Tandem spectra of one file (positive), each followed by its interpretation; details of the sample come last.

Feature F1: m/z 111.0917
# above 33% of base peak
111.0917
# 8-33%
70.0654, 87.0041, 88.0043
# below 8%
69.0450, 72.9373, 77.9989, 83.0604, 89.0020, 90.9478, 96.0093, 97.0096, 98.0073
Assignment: Ion formula C6H11N2+; adduct and structure open. A better scan would help confirm this. Elutes at 2.8 min.

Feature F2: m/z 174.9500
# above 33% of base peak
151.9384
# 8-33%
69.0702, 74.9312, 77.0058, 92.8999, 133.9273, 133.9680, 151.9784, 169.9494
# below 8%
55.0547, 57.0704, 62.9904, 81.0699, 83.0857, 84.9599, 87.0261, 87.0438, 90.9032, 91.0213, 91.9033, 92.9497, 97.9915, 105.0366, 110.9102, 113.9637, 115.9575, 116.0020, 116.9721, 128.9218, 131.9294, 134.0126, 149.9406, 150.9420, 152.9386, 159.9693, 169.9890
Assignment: Likely inorganic or metal-containing ion. Elutes at 3.4 min.

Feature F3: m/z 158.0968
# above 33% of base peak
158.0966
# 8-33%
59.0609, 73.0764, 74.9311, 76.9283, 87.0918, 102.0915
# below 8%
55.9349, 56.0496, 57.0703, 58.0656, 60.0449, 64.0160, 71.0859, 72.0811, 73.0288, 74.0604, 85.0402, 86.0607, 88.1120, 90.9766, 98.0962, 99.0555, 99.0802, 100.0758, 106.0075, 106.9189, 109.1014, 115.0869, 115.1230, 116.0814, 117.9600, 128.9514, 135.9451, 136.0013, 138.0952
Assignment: No confident match or formula. Elutes at 2.8 min.

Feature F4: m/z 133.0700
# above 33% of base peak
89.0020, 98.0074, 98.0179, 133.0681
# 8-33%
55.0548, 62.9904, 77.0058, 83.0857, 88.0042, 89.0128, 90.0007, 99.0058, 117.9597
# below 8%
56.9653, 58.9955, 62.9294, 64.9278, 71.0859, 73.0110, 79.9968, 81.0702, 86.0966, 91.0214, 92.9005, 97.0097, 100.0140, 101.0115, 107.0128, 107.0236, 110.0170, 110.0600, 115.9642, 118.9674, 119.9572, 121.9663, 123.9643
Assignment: Low-mass fragments fit 83.0857 C6H11+, 55.0548 C4H7+. Elutes at 2.8 min.

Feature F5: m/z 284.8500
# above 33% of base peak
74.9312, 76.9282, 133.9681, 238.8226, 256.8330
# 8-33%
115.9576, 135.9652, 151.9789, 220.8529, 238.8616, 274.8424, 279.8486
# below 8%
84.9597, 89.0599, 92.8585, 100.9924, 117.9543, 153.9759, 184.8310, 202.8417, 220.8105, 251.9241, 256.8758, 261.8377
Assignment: Likely inorganic or metal-containing ion. Elutes at 3.4 min.

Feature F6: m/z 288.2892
# above 33% of base peak
288.2893 [C17H38NO2+ (precursor)]
# 8-33%
106.0863 [C4H12NO2+]
# below 8%
57.0704 [C4H9+], 70.0652 [C4H8N+], 71.9330, 80.9480, 88.0757 [C4H10NO+], 102.1000, 124.0872, 166.0972, 260.8281, 270.2772, 278.2569
Assignment: Ion formula C17H38NO2+; adduct and structure open. Elutes at 2.9 min.
Ranked candidates for C17H34O2 [M+NH4]+: FA 17:0, CCCCCCCCCCCCCCCCC(=O)O 0.30 | Methyl hexadecanoate, CCCCCCCCCCCCCCCC(=O)OC 0.13 | none of these 0.57

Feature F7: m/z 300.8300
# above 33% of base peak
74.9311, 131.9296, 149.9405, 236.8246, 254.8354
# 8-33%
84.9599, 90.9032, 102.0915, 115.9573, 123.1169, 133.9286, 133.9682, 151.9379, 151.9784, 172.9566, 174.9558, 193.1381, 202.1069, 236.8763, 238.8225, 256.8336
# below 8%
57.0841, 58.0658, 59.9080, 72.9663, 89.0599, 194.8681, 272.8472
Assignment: Likely inorganic or metal-containing ion. Elutes at 3.3 min.

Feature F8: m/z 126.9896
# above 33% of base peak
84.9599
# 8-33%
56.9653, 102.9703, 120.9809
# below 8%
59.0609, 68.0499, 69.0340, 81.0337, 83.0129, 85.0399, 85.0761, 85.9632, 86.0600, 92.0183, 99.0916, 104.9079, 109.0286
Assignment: Likely inorganic or metal-containing ion. Elutes at 3.0 min.

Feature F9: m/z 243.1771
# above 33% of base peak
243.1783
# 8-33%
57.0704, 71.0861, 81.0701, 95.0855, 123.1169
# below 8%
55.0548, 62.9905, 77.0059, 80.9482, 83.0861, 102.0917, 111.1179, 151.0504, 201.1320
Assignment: Low-mass fragments fit 123.1169 C9H15+, 95.0855 C7H11+, 83.0861 C6H11+, 81.0701 C6H9+, 71.0861 C5H11+, 57.0704 C4H9+, 55.0548 C4H7+. Elutes at 3.0 min.

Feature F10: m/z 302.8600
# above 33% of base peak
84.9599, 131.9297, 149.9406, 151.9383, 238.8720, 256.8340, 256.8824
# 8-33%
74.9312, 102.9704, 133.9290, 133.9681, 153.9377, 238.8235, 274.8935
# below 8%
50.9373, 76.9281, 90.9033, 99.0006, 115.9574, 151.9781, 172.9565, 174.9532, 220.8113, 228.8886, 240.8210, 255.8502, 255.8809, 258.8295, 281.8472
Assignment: Likely inorganic or metal-containing ion. Elutes at 3.2 min.

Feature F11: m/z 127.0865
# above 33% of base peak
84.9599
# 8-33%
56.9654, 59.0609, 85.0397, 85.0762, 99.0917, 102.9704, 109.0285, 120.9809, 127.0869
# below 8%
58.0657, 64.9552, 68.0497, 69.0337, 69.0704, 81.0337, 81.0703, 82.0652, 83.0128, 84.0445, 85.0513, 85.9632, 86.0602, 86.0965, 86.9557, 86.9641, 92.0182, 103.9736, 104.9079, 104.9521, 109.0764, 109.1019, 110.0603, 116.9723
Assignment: Ion C6H11N2O+, likely [M+H]+ of C6H10N2O; structure open. Much of the strong signal is not assigned to this ion. Elutes at 2.9 min.

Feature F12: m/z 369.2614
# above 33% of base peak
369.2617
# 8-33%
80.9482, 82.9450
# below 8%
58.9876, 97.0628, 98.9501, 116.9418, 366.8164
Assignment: Ion formula C19H38NaO5+; adduct and structure open. Another ion of the same compound would help confirm this. Elutes at 2.6 min.

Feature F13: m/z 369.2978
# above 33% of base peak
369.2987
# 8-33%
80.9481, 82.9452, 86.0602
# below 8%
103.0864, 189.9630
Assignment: Ion formula C20H42NaO4+; adduct and structure open. Another ion of the same compound would help confirm this. Elutes at 2.7 min.

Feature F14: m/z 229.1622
# above 33% of base peak
229.1623 [C13H25OS+ (precursor)]
# 8-33%
95.0856 [C7H11+], 109.1013 [C8H13+], 121.9727, 123.1170 [C9H15+], 148.0872, 165.9628, 189.1134
# below 8%
55.0548 [C4H7+], 57.0705 [C4H9+], 59.9498, 67.0546 [C5H7+], 71.0859 [C5H11+], 77.0059 [C2H5OS+], 80.9478, 81.0702 [C6H9+], 83.0858 [C6H11+], 91.0213 [C3H7OS+], 97.1012 [C7H13+], 105.0377 [C4H9OS+], 116.9514, 119.9756, 120.9647, 120.9766, 163.9653, 164.0374, 164.9659, 189.1302 [C10H21OS+], 212.0659
Assignment: Ion C13H25OS+, likely [M+H]+ of C13H24OS; structure open. A better scan would help confirm this. Elutes at 3.0 min.

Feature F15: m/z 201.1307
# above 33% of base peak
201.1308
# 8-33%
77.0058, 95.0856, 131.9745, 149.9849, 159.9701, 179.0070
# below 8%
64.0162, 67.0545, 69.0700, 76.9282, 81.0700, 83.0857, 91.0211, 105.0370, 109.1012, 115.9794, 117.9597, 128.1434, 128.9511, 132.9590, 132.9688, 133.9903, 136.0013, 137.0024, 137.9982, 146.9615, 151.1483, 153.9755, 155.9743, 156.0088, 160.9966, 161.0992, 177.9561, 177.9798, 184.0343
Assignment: Tentative composition C11H21OS+. Elutes at 3.1 min.

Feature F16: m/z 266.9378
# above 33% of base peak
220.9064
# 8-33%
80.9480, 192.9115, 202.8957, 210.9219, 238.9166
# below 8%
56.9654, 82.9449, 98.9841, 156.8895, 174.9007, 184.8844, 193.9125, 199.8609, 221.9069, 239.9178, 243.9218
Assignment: Likely inorganic or metal-containing ion. Elutes at 2.9 min.

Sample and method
Acquired on: Q Exactive
Method: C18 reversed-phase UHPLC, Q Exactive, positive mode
Run type: blank
Data set: EMP 500 Metabolomics
MassIVE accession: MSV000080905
